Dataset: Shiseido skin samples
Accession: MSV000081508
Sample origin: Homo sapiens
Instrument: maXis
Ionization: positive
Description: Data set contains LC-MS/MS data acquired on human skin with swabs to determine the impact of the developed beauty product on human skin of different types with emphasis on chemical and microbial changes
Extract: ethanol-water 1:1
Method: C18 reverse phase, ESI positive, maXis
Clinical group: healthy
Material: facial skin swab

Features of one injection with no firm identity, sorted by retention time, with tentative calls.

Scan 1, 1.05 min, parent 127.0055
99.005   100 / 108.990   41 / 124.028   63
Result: Best ion formula, uncertain: C2H7O4S+. Much of the strong signal is not assigned to this ion.

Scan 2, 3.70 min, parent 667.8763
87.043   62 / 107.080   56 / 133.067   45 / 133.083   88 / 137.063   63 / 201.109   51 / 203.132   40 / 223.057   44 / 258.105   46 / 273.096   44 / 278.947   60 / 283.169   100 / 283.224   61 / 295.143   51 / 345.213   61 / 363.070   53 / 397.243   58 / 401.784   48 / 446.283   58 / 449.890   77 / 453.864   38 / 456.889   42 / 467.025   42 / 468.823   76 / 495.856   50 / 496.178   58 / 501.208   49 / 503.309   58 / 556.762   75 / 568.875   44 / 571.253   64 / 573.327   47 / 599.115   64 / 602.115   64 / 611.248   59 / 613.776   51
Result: Low-mass fragments fit 107.080 C3H11N2O2+, 87.043 C4H7O2+.

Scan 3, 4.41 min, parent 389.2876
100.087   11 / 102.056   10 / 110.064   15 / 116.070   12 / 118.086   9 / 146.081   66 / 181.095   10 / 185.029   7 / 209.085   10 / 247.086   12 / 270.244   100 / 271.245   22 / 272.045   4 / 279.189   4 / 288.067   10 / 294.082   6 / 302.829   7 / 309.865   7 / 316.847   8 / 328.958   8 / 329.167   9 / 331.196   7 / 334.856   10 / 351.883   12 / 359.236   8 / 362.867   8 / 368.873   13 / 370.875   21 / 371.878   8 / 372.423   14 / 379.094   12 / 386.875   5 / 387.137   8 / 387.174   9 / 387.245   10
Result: Low-mass fragments fit 146.081 C6H12NO3+, 118.086 C5H12NO2+, 116.070 C5H10NO2+, 102.056 C4H8NO2+.

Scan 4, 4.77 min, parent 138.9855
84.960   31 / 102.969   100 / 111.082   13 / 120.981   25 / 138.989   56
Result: Likely inorganic or metal-containing ion. This scan alone may not settle the call.

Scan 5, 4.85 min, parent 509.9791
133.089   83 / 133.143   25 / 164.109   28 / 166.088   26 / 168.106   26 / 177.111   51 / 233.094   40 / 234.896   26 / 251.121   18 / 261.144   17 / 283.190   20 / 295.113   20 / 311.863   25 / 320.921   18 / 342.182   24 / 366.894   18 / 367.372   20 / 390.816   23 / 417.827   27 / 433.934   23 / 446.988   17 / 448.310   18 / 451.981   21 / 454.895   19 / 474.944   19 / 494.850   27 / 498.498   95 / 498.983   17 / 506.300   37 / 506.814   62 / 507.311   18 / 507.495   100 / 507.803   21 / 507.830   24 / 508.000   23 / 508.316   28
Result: Losses from the precursor: H2O + NH3 to 474.944. Low-mass fragments fit 133.143 C5H17N4+.

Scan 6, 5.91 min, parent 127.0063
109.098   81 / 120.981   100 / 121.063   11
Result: Best ion formula, uncertain: C2H7O4S+.

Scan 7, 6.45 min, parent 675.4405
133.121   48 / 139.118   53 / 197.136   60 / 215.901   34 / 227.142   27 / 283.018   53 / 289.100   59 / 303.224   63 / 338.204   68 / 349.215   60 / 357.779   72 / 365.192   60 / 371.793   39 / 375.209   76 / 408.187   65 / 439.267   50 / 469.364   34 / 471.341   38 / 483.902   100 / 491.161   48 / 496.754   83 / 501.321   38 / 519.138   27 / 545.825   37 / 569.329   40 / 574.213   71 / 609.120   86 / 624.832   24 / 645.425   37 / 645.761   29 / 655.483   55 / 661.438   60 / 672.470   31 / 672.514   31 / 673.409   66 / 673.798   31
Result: Losses from the precursor: CH2O to 645.425. Low-mass fragments fit 133.121 C7H17O2+.

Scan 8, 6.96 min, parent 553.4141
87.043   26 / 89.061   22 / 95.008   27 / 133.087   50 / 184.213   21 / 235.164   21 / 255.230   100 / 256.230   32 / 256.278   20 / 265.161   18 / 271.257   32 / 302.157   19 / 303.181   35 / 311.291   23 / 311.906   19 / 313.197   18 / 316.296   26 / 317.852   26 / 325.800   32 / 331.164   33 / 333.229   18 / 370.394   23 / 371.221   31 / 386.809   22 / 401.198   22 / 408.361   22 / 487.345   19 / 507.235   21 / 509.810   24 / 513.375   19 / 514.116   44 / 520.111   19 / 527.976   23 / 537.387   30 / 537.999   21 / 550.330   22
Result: Low-mass fragments fit 89.061 C4H9O2+, 87.043 C4H7O2+.

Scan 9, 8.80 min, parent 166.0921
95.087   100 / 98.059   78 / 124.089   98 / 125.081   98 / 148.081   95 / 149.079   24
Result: Losses from the precursor: H2O to 148.081.
